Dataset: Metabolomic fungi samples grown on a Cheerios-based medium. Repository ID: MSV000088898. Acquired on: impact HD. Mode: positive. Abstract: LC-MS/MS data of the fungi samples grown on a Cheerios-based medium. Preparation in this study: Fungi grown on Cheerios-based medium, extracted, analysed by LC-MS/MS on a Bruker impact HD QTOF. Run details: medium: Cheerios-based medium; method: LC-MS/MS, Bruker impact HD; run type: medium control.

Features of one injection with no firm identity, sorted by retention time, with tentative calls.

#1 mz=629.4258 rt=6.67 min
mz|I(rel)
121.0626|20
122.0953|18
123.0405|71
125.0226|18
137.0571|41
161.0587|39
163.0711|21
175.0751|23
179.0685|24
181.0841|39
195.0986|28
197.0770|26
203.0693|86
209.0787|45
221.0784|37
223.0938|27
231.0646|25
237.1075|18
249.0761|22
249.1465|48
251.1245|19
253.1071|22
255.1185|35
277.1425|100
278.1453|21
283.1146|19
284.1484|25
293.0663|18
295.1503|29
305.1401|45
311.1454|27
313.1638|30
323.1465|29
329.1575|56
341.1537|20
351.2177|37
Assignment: Low-mass fragments fit 125.0226 C6H5O3+, 122.0953 C8H12N+. Formula: undetermined. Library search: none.

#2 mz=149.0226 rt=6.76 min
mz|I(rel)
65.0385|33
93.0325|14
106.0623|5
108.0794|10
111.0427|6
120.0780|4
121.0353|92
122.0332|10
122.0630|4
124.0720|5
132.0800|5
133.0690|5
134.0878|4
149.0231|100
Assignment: Low-mass fragments fit 65.0385 C5H5+. Formula: undetermined. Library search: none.

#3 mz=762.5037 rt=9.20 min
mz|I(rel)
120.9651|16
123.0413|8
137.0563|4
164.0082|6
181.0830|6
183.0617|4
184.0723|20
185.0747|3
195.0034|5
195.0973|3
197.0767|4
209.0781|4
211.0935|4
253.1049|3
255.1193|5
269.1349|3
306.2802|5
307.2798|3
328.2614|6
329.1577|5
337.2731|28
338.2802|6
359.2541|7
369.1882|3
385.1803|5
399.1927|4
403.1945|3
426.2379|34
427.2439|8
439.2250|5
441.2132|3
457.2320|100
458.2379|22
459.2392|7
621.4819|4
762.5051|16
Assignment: [M+Na]+ of C41H74NO8P; a weak lead is LNAPE 18:2/N-18:2, CCCCCC=CCC=CCCCCCCCC(=O)NCCOP(=O)(O)OCC(O)COC(=O)CCCCCCCC=CCC=CCCCCC or something close to it. Confidence 0.64.
Peaks: 164.0082: C2H8NNaO4P+; 197.0767: C8H14NaO4+; 211.0935: C9H16NaO4+; 255.1193: C11H20NaO5+; 328.2614: C22H34NO+; 337.2731: C21H37O3+; 359.2541: C21H36NaO3+; 426.2379: C22H37NO5P+; 457.2320: C23H38O7P+; 762.5051: precursor
Possible structures for C41H74NO8P [M+Na]+ (probability): LNAPE 18:2/N-18:2, CCCCCC=CCC=CCCCCCCCC(=O)NCCOP(=O)(O)OCC(O)COC(=O)CCCCCCCC=CCC=CCCCCC: 0.64; not listed: 0.36

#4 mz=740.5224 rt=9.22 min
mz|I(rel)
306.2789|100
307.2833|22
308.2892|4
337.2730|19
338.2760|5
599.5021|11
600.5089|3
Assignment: Ion formula C41H75NO8P+; adduct and structure open.
